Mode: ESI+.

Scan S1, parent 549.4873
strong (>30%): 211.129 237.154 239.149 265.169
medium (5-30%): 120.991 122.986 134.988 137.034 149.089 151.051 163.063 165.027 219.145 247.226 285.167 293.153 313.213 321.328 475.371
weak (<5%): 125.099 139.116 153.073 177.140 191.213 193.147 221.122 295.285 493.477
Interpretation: Composition C35H65O4+; not identified further. A better scan would help confirm this. Much of the strong signal is not assigned to this ion. tR 27.5 min.

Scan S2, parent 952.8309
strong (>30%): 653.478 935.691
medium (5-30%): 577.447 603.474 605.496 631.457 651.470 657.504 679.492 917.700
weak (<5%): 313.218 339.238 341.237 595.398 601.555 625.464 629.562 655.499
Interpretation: Ion formula probably C61H110NO6+. Much of the strong signal is not assigned to this ion. tR 27.8 min.

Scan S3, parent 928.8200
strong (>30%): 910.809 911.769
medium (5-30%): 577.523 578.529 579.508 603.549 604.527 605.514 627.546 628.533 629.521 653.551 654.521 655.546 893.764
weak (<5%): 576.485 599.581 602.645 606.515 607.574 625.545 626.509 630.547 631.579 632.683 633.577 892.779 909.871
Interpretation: Ion formula probably C59H108NO6+. The selected precursor is its M+2 isotope peak. tR 27.8 min.

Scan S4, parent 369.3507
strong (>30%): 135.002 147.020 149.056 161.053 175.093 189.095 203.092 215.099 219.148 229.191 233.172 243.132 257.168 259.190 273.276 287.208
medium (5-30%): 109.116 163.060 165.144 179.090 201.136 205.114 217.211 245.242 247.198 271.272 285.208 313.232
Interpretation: Composition C27H45+; not identified further. A better scan would help confirm this. Much of the strong signal is not assigned to this ion. tR 28.0 min.

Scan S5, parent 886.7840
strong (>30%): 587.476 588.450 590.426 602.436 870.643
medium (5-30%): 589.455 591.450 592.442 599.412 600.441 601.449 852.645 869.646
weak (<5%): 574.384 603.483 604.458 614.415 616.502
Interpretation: Ion formula probably C56H104NO6+. Much of the strong signal is not assigned to this ion. tR 27.3 min.

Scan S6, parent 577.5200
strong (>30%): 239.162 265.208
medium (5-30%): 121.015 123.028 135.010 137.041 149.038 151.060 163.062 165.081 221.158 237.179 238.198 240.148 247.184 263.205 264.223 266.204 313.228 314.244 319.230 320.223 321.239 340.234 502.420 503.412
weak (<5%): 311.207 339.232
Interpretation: Composition C37H69O4+; not identified further. A better scan would help confirm this. Much of the strong signal is not assigned to this ion. tR 27.5 min.

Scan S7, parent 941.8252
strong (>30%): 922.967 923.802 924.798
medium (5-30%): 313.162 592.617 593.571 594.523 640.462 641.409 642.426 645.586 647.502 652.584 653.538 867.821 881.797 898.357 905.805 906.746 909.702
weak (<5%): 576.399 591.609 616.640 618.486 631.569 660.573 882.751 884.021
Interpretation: Composition C59H109N2O6+; not identified further. This ion alone may not settle the call. tR 27.6 min.

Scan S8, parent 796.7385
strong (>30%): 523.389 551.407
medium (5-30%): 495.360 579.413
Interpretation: Ion formula probably C49H98NO6+. Much of the strong signal is not assigned to this ion. tR 27.5 min.

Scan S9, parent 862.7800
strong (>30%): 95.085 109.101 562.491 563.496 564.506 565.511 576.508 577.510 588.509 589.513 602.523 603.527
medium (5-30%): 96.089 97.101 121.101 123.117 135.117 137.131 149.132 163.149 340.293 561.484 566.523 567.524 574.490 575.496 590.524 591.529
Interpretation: Ion formula probably C54H102NO6+. The selected precursor is its M+2 isotope peak. tR 27.4 min.

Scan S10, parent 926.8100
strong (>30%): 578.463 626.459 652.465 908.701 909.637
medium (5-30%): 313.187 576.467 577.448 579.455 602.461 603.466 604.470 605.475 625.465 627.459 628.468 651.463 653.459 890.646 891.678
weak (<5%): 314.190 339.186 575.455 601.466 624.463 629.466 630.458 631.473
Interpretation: Ion formula probably C59H106NO6+. The selected precursor is its M+2 isotope peak. tR 27.3 min.

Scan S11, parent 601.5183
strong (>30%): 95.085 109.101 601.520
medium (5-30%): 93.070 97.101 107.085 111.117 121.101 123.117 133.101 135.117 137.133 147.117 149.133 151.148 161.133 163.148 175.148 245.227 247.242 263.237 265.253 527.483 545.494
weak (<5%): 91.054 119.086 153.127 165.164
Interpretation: Ion formula probably C39H69O4+. tR 27.5 min.
Peak assignments: m/z 91.054 C7H7+ | m/z 93.070 C7H9+ | m/z 95.085 C7H11+ | m/z 97.101 C7H13+ | m/z 107.085 C8H11+ | m/z 109.101 C8H13+ | m/z 111.117 C8H15+ | m/z 119.086 C9H11+ | m/z 121.101 C9H13+ | m/z 123.117 C9H15+ | m/z 133.101 C10H13+ | m/z 135.117 C10H15+ | m/z 137.133 C10H17+ | m/z 147.117 C11H15+ | m/z 149.133 C11H17+ | m/z 151.148 C11H19+ | m/z 153.127 C10H17O+ | m/z 161.133 C12H17+ | m/z 163.148 C12H19+ | m/z 165.164 C12H21+ | m/z 175.148 C13H19+ | m/z 245.227 C18H29+ | m/z 247.242 C18H31+ | m/z 263.237 C18H31O+ | m/z 265.253 C18H33O+ | m/z 527.483 C36H63O2+ (C3H6O2 lost) | m/z 545.494 C36H65O3+ (C3H4O lost) | m/z 601.520 C39H69O4+ precursor

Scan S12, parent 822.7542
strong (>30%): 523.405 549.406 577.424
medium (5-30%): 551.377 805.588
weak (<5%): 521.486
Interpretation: Ion formula probably C51H100NO6+. A better scan would help confirm this. Much of the strong signal is not assigned to this ion. tR 27.4 min.

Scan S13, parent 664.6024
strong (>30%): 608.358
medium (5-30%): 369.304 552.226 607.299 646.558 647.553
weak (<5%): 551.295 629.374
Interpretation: Ion formula probably C45H78NO2+. A better scan would help confirm this. Much of the strong signal is not assigned to this ion. tR 27.9 min.

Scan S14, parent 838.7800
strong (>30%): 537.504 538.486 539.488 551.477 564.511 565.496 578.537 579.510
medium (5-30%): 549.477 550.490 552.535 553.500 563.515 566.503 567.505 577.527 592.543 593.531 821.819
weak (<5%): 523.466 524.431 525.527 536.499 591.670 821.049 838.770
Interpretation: Ion formula probably C52H102NO6+. The selected precursor is its M+2 isotope peak. tR 27.8 min.

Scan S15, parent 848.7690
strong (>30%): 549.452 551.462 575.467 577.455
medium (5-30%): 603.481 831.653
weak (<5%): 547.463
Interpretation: Ion formula probably C53H102NO6+. Much of the strong signal is not assigned to this ion. tR 27.6 min.

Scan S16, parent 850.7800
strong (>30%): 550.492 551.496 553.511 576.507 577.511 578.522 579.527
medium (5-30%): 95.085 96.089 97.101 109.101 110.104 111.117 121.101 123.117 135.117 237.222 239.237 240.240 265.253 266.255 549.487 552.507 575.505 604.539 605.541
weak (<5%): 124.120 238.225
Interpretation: Ion formula probably C53H102NO6+. The selected precursor is its M+2 isotope peak. tR 27.6 min.

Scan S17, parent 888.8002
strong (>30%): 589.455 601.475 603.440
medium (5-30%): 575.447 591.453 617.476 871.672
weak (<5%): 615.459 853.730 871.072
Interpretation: Ion formula probably C56H106NO6+. A better scan would help confirm this. Much of the strong signal is not assigned to this ion. tR 27.7 min.

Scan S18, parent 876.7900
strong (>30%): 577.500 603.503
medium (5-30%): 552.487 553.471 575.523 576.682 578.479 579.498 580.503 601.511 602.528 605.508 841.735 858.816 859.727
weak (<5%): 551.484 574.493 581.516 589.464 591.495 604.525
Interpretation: Ion formula probably C55H104NO6+. The selected precursor is its M+2 isotope peak. tR 27.8 min.

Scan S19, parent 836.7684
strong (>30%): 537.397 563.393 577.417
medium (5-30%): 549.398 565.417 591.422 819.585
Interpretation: Composition C52H102NO6+; not identified further. A better scan would help confirm this. Much of the strong signal is not assigned to this ion. tR 27.6 min.

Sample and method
Species: Homo sapiens
Instrument: LTQ Velos ETD
Sample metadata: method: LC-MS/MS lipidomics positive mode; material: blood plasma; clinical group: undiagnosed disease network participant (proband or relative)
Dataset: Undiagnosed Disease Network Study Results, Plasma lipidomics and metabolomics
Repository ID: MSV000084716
